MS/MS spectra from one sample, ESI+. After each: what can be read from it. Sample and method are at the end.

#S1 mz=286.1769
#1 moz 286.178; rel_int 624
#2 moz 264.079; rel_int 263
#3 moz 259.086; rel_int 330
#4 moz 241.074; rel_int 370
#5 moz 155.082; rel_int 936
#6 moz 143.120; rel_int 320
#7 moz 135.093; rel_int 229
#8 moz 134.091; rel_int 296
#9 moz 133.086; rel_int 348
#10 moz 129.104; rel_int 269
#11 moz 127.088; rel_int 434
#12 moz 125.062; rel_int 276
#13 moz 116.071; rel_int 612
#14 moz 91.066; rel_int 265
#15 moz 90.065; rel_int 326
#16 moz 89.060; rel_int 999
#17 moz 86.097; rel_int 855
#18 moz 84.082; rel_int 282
Small ions: 155.082 C7H11N2O2+, 133.086 C6H13O3+, 116.071 C5H10NO2+, 89.060 C4H9O2+, 86.097 C5H12N+. Retention time: 1.5 min.

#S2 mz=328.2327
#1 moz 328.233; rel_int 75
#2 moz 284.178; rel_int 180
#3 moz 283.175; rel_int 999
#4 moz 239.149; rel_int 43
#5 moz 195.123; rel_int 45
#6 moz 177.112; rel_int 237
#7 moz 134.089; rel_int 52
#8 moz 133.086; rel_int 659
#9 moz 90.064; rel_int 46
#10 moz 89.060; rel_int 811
[M+NH4]+ of C14H30O7; best candidate, uncertain: CCOCCOCCOCCOCCOCCOCCO. Class: Organooxygen compounds. Confidence 0.62. Retention time: 1.5 min.
Ranked candidates for C14H30O7 [M+NH4]+: CCOCCOCCOCCOCCOCCOCCO, p=0.62; something else, p=0.38

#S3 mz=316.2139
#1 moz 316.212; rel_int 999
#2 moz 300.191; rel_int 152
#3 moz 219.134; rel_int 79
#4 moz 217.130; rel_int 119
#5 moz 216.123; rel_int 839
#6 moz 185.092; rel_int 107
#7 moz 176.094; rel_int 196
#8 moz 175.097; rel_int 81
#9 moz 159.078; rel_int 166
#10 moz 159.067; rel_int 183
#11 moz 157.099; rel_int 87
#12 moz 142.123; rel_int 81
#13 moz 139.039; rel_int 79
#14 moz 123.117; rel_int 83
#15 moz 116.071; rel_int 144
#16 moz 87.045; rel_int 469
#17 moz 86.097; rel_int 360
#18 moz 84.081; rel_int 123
Tentative composition C16H30NO5+. Confidence 0.71. Retention time: 1.5 min.
Ranked candidates for C16H29NO5 [M+H]+: COC(=O)CCC(=O)OCCN1C(C)(C)CC(O)CC1(C)C, p=0.42; something else, p=0.58

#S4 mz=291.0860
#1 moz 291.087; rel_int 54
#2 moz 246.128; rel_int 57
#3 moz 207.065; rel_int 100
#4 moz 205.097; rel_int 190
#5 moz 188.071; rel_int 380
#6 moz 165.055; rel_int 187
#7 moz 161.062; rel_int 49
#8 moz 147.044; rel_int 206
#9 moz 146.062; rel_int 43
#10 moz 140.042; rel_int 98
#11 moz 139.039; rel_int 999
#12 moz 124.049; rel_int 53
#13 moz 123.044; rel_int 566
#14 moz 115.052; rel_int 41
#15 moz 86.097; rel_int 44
[M+H]+ of C15H14O6; best candidate, uncertain: epicatechin, Oc1cc(O)c2c(c1)OC(c1ccc(O)c(O)c1)C(O)C2. This scan alone may not settle the call. Confidence 0.57. Retention time: 1.6 min.
Ranked candidates for C15H14O6 [M+H]+: epicatechin, Oc1cc(O)c2c(c1)OC(c1ccc(O)c(O)c1)C(O)C2, p=0.57; Oc1cc(O)c(CC2OC2c2ccc(O)c(O)c2)c(O)c1, p=0.03; 2-(2,3-dihydroxyphenyl)-3,4-dihydro-2H-chromene-3,5,7-triol, Oc1cc(O)c2c(c1)OC(c1cccc(O)c1O)C(O)C2, p=0.03; something else, p=0.37

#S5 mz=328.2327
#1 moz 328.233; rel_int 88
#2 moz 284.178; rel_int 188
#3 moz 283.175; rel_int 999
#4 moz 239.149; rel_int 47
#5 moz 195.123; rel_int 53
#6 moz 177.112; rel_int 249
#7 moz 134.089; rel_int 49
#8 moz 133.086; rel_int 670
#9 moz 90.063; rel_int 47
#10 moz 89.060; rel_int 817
[M+NH4]+ of C14H30O7; best candidate, uncertain: CCOCCOCCOCCOCCOCCOCCO. Class: Organooxygen compounds. Confidence 0.62. Retention time: 1.6 min.
Ranked candidates for C14H30O7 [M+NH4]+: CCOCCOCCOCCOCCOCCOCCO, p=0.62; something else, p=0.38

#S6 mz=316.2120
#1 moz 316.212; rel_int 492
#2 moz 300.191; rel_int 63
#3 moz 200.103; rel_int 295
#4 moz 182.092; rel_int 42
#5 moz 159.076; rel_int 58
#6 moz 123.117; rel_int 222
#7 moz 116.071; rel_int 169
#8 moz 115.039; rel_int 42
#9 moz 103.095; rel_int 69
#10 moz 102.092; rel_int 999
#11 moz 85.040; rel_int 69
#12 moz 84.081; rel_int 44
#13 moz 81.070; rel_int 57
Ion C16H30NO5+, likely [M+H]+ of C16H29NO5; structure open. Confidence 0.84. Retention time: 1.7 min.
Ranked candidates for C16H29NO5 [M+H]+: COC(=O)CCC(=O)OCCN1C(C)(C)CC(O)CC1(C)C, p=0.13; something else, p=0.87

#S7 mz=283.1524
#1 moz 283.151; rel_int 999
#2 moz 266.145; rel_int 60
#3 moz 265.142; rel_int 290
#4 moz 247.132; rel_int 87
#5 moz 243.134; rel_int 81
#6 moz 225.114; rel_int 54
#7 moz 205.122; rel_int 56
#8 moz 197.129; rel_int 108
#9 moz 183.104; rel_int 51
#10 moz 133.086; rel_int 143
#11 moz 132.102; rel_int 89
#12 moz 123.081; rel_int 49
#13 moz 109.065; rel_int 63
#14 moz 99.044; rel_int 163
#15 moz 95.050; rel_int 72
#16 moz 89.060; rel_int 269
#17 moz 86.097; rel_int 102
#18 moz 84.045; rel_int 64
Losses from the precursor: H2O to 265.142, 2 H2O to 247.132. Small ions: 133.086 C6H13O3+, 132.102 C6H14NO2+, 99.044 C5H7O2+, 89.060 C4H9O2+, 86.097 C5H12N+. Retention time: 2.0 min.

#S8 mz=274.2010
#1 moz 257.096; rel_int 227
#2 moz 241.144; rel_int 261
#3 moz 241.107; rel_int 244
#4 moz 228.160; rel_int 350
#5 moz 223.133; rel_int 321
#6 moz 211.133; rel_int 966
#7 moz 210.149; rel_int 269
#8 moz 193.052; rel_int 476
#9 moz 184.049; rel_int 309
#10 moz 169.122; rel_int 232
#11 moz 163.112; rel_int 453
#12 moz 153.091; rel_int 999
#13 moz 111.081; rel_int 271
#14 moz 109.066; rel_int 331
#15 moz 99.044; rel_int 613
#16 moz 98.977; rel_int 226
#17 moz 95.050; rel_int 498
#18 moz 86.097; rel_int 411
Tentative composition C14H28NO4+. Much of the strong signal is not assigned to this ion. Retention time: 2.0 min.

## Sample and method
Source: Homo sapiens
MS platform: Q Exactive
Preparation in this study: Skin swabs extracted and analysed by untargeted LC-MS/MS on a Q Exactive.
Material: skin swab
Title: MS Person Group 2
